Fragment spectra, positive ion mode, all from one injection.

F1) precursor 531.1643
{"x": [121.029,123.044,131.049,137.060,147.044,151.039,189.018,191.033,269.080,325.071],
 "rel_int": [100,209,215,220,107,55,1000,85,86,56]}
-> Ranked ion formulas (unconfirmed): C30H27O9+ (score 0.17, explains 100%). Eluted at 9.6 min.

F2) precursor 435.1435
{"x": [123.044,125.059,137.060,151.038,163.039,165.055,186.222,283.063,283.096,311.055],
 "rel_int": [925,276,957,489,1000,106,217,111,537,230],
 "annotation": ["C7H7O2+","C7H9O2+","C8H9O2+","C8H7O3+","C9H7O3+","C9H9O3+","","","C17H15O4+ (loss of C8H8O3)","C17H11O6+ (loss of C8H12O)"]}
-> Best ion formula, uncertain: C25H23O7+. This scan alone may not settle the call. Eluted at 9.6 min.

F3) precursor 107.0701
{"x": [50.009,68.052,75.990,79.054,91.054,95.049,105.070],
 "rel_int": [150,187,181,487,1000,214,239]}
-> Ion formula C4H11O3+; adduct and structure open. This scan alone may not settle the call. Eluted at 9.7 min.

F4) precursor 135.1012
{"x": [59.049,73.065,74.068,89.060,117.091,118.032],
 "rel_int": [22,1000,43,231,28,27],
 "annotation": ["","C4H9O+ from *CCOCC","","C4H9O2+ (loss of C2H6O)","",""]}
-> Likely 2-(2-Ethoxyethoxy)ethanol, CCOCCOCCO (C6H14O3, [M+H]+). Class: Organooxygen compounds. Eluted at 9.7 min.
Ranked candidates for C6H14O3 [M+H]+: 2-(2-Ethoxyethoxy)ethanol, CCOCCOCCO: 0.80; something else: 0.20

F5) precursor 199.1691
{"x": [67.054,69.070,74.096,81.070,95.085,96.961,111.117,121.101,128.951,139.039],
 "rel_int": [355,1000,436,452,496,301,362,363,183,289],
 "annotation": ["C5H7+ (loss of C7H16O2)","C5H9+ (loss of C7H14O2)","","C6H9+ (loss of C6H14O2)","C7H11+ (loss of C5H12O2)","","C8H15+ (loss of C4H8O2)","C9H13+ (loss of C3H10O2)","",""]}
-> Ion C12H23O2+, likely [M+H]+ of C12H22O2; structure open. Eluted at 9.7 min.

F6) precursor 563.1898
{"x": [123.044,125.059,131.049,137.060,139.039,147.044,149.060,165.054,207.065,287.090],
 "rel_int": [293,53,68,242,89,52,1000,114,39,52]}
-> Ranked ion formulas (unconfirmed): C31H31O10+ (score 0.23, explains 94%). Eluted at 9.7 min.

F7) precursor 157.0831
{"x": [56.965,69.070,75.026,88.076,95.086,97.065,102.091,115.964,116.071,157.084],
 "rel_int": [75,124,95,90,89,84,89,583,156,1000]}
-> By mass alone: 116.071 C5H10NO2+, 88.076 C4H10NO+. Eluted at 9.7 min.

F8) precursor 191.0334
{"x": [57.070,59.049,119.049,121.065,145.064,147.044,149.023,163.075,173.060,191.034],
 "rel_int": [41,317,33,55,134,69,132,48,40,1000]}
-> Ion C10H7O4+, likely [M+H]+ of C10H6O4; structure open. Eluted at 9.7 min.

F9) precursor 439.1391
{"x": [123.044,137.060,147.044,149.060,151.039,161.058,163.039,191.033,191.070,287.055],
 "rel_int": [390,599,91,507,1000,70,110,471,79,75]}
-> Ranked ion formulas (unconfirmed): C24H23O8+ (score 0.32, explains 100%). Eluted at 9.8 min.

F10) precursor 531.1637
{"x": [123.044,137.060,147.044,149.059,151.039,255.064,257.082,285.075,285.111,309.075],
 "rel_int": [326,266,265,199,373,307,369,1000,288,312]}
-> Ranked ion formulas (unconfirmed): C30H27O9+ (score 0.19, explains 97%). Eluted at 9.8 min.

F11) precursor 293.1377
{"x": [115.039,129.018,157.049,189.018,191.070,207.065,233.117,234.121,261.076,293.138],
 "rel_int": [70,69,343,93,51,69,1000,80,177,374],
 "annotation": ["C5H7O3+ (loss of C11H14O2)","C5H5O4+ (loss of C11H16O)","C7H9O4+ (loss of C9H12O)","","C11H11O3+ (loss of C5H10O2)","C11H11O4+ (loss of C5H10O)","C14H17O3+ (loss of C2H4O2)","","","precursor"]}
-> Best ion formula, uncertain: C16H21O5+. Eluted at 9.8 min.

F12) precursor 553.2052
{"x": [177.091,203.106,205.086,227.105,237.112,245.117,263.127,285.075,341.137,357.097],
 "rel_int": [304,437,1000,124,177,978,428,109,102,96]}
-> Ranked ion formulas (unconfirmed): C30H33O10+ (score 0.31, explains 94%); C28H34NaO10+ (score 0.18, explains 100%). Eluted at 9.8 min.

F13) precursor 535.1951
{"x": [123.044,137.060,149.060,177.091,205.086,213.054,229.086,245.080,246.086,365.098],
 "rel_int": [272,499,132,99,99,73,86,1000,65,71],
 "annotation": ["C7H7O2+","C8H9O2+","C9H9O2+","C11H13O2+","C12H13O3+","C13H9O3+","C14H13O3+","C14H13O4+","",""]}
-> Ion C30H31O9+, likely [M+H]+ of C30H30O9; structure open. This scan alone may not settle the call. Eluted at 9.8 min.
Ranked candidates for C30H30O9 [M+H]+: COc1cc(C2Oc3c(OC)cc(C4Oc5c(OC)cc(C=CC=O)cc5C4CO)cc3C2CO)ccc1O: 0.35; something else: 0.65

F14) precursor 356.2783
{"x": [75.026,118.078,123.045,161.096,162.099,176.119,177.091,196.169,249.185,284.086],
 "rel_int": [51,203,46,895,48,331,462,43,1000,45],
 "annotation": ["","","C7H7O2+","C11H13O+ (loss of C9H25NO3)","","","C11H13O2+ (loss of C9H25NO2)","C12H22NO+ (loss of C8H16O3)","",""]}
-> Best ion formula, uncertain: C20H38NO4+. Eluted at 9.8 min.

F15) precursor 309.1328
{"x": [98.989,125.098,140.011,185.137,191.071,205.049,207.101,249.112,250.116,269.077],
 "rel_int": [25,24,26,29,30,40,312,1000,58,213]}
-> Ranked ion formulas (unconfirmed): C16H21O6+ (score 0.77, explains 63%). Top candidate: [M+H]+ of C16H20O6. Assuming C16H21O6+: fragment formulas: 249.112 C14H17O4+, 207.101 C12H15O3+, 205.049 C11H9O4+. Mass differences fit C2H4O2 to 249.112. Eluted at 9.8 min.

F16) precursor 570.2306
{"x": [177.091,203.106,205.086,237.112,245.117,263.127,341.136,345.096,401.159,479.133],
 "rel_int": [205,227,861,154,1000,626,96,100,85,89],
 "annotation": ["C11H13O2+","C13H15O2+","C12H13O3+","C13H17O4+","C15H17O3+","C15H19O4+","C20H21O5+","C18H17O7+","C22H25O7+ (loss of C8H11NO3)",""]}
-> Best ion formula, uncertain: C30H36NO10+. This scan alone may not settle the call. Eluted at 9.8 min.

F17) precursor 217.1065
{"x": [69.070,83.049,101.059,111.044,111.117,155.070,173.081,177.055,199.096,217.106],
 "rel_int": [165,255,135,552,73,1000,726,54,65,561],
 "annotation": ["C5H9+ (loss of C5H8O5)","C5H7O+ (loss of C5H10O4)","C5H9O2+ (loss of C5H8O3)","C6H7O2+ (loss of C4H10O3)","C8H15+ (loss of C2H2O5)","C8H11O3+ (loss of C2H6O2)","C8H13O4+ (loss of C2H4O)","","C10H15O4+ (loss of H2O)","precursor"]}
-> Tentatively Lactone G (AA-DEG), O=C1CCCCC(=O)OCCOCCO1 (C10H16O5, [M+H]+). Eluted at 9.9 min.
Ranked candidates: Lactone G (AA-DEG), O=C1CCCCC(=O)OCCOCCO1 as [M+H]+: 0.66; bis(2-hydroxyethyl) hexanedioate, O=C(CCCCC(=O)OCCO)OCCO as [M+H-H2O]+: 0.07; 6-[2-(2-hydroxyethoxy)ethoxy]-6-oxohexanoic acid, O=C(O)CCCCC(=O)OCCOCCO as [M+H-H2O]+: 0.06; something else: 0.21

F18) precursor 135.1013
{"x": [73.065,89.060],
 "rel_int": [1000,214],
 "annotation": ["C4H9O+ from *CCOCC","C4H9O2+ (loss of C2H6O)"]}
-> Likely 2-(2-Ethoxyethoxy)ethanol, CCOCCOCCO (C6H14O3, [M+H]+). Class: Organooxygen compounds. Eluted at 9.9 min.
Ranked candidates for C6H14O3 [M+H]+: 2-(2-Ethoxyethoxy)ethanol, CCOCCOCCO: 0.80; something else: 0.20

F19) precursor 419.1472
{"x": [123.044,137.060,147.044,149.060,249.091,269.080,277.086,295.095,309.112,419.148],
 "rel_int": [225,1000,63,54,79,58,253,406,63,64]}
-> Ranked ion formulas (unconfirmed): C25H23O6+ (score 0.22, explains 93%). Eluted at 9.9 min.

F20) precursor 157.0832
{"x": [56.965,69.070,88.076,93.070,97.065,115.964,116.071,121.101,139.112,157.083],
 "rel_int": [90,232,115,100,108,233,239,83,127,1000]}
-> Best ion formula, uncertain: C6H14NaO3+. The call may need more than this one scan. Eluted at 9.9 min.

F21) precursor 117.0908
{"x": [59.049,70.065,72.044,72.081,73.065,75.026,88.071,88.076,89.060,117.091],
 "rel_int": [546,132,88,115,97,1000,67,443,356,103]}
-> Possibly a dimer of the ion at 59.049. Mass differences fit C2H4 to 89.060. By mass alone: 89.060 C4H9O2+, 88.076 C4H10NO+, 72.081 C4H10N+, 72.044 C3H6NO+, 70.065 C4H8N+, 59.049 C3H7O+. Possible markers: 89.060 (polyethylene glycol unit). Eluted at 9.9 min.

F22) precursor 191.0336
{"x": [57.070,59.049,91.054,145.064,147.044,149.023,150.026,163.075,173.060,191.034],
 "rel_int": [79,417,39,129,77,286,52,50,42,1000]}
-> Ion C10H7O4+, likely [M+H]+ of C10H6O4; structure open. Eluted at 9.9 min.

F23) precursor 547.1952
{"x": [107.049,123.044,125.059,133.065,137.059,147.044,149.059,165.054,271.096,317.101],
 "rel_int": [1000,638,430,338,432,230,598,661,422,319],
 "annotation": ["C7H7O+","C7H7O2+","C7H9O2+","C9H9O+","C8H9O2+","C9H7O2+","C9H9O2+","C9H9O3+","C16H15O4+","C17H17O6+"]}
-> Best ion formula, uncertain: C31H31O9+. Another ion of the same compound would help confirm this. Eluted at 9.9 min.

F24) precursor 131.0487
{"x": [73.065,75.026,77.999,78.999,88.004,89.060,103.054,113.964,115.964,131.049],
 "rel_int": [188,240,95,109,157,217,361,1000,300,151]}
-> Best ion formula, uncertain: C9H7O+. This scan alone may not settle the call. Some main peaks are unassigned, so the spectrum may be mixed. Eluted at 10.0 min.

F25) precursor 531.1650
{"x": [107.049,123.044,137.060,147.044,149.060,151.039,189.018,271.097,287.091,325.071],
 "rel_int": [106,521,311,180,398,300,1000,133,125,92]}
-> Ranked ion formulas (unconfirmed): C30H27O9+ (score 0.20, explains 97%). Eluted at 10.0 min.

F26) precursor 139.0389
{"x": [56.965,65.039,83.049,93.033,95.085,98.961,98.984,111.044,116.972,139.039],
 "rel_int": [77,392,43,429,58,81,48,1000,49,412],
 "annotation": ["","C5H5+ (loss of C2H2O3)","C5H7O+ (loss of C2O2)","C6H5O+ (loss of CH2O2)","","","","C6H7O2+ (loss of CO)","","precursor"]}
-> Tentatively 3,4-Dihydroxybenzaldehyde, O=Cc1ccc(O)c(O)c1 (C7H6O3, [M+H]+). Eluted at 10.0 min.
Ranked candidates for C7H6O3 [M+H]+: 3,4-Dihydroxybenzaldehyde, O=Cc1ccc(O)c(O)c1: 0.59; 2,3-Dihydroxybenzaldehyde, O=Cc1cccc(O)c1O: 0.06; 2,5-Dihydroxybenzaldehyde, O=Cc1cc(O)ccc1O: 0.04; something else: 0.31

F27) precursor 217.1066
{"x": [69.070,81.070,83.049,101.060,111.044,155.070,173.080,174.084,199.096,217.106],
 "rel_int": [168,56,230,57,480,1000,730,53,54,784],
 "annotation": ["C5H9+ (loss of C5H8O5)","C6H9+ (loss of C4H8O5)","C5H7O+ (loss of C5H10O4)","C5H9O2+ (loss of C5H8O3)","C6H7O2+ (loss of C4H10O3)","C8H11O3+ (loss of C2H6O2)","C8H13O4+ (loss of C2H4O)","","C10H15O4+ (loss of H2O)","precursor"]}
-> Tentatively Lactone G (AA-DEG), O=C1CCCCC(=O)OCCOCCO1 (C10H16O5, [M+H]+). Eluted at 10.0 min.
Ranked candidates: Lactone G (AA-DEG), O=C1CCCCC(=O)OCCOCCO1 as [M+H]+: 0.66; bis(2-hydroxyethyl) hexanedioate, O=C(CCCCC(=O)OCCO)OCCO as [M+H-H2O]+: 0.07; 6-[2-(2-hydroxyethoxy)ethoxy]-6-oxohexanoic acid, O=C(O)CCCCC(=O)OCCOCCO as [M+H-H2O]+: 0.06; something else: 0.21

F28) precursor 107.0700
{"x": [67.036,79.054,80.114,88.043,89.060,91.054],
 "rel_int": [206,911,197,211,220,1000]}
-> Ion C4H11O3+, likely [M+H]+ of C4H10O3; structure open. Eluted at 10.0 min.

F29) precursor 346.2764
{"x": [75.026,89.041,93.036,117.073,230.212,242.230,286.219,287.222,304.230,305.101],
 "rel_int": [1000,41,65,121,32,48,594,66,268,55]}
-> Ranked ion formulas (unconfirmed): C19H40NO2S+ (score 0.19, explains 78%). Mass differences fit C3H6 to 304.230. Eluted at 10.0 min.

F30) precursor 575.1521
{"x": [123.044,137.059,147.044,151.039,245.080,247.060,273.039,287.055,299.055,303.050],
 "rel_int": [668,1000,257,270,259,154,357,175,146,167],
 "annotation": ["C7H7O2+","C8H9O2+","C9H7O2+","C8H7O3+","C14H13O4+","C13H11O5+","C14H9O6+","C15H11O6+","C16H11O6+","C15H11O7+"]}
-> Best ion formula, uncertain: C31H27O11+. Another ion of the same compound would help confirm this. Eluted at 10.0 min.

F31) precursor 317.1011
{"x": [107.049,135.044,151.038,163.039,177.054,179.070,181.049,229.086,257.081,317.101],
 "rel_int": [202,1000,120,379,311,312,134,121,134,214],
 "annotation": ["C7H7O+","C8H7O2+ (loss of C9H10O4)","C8H7O3+ (loss of C9H10O3)","C9H7O3+ (loss of C8H10O3)","C10H9O3+ (loss of C7H8O3)","C10H11O3+ (loss of C7H6O3)","C9H9O4+ (loss of C8H8O2)","C14H13O3+ (loss of C3H4O3)","C15H13O4+ (loss of C2H4O2)","precursor"]}
-> Ion C17H17O6+, likely [M+H]+ of C17H16O6; structure open. Eluted at 10.1 min.
Ranked candidates for C17H16O6 [M+H]+: COc1cc(C2COc3cc(O)ccc3C2=O)cc(OC)c1O: 0.10; violanone, COc1ccc(C2COc3cc(O)ccc3C2=O)c(OC)c1O: 0.09; COc1cc(C2COc3cc(O)ccc3C2=O)cc(O)c1OC (in silico): 0.08; something else: 0.73

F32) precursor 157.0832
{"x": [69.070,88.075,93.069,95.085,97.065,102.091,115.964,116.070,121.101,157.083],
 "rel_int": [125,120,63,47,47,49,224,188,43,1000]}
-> Best ion formula, uncertain: C6H14NaO3+. The call may need more than this one scan. Eluted at 10.1 min.

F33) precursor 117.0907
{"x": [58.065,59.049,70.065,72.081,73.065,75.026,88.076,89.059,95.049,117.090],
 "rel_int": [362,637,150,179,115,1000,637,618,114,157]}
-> Possibly a dimer of the ion at 59.049. Mass differences fit C2H4 to 89.059. By mass alone: 89.059 C4H9O2+, 88.076 C4H10NO+, 72.081 C4H10N+, 70.065 C4H8N+, 59.049 C3H7O+, 58.065 C3H8N+. Possible markers: 89.059 (polyethylene glycol unit). Eluted at 10.1 min.

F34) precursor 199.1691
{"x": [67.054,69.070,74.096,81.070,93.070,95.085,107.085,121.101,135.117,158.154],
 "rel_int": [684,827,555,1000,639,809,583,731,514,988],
 "annotation": ["C5H7+ (loss of C7H16O2)","C5H9+ (loss of C7H14O2)","","C6H9+ (loss of C6H14O2)","C7H9+ (loss of C5H14O2)","C7H11+ (loss of C5H12O2)","C8H11+ (loss of C4H12O2)","C9H13+ (loss of C3H10O2)","C10H15+ (loss of C2H8O2)",""]}
-> Ion C12H23O2+, likely [M+H]+ of C12H22O2; structure open. Eluted at 10.1 min.

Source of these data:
Listed for the study as a whole: Bacteria, Fungi
Acquired on: Q Exactive Plus
Preparation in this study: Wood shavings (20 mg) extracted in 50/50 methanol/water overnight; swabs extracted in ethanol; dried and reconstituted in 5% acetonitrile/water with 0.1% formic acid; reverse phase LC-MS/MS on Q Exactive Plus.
Extract: 50% methanol soak
Method: reverse phase LC-MS/MS, Q Exactive Plus
Material: wood shavings extract
Dataset: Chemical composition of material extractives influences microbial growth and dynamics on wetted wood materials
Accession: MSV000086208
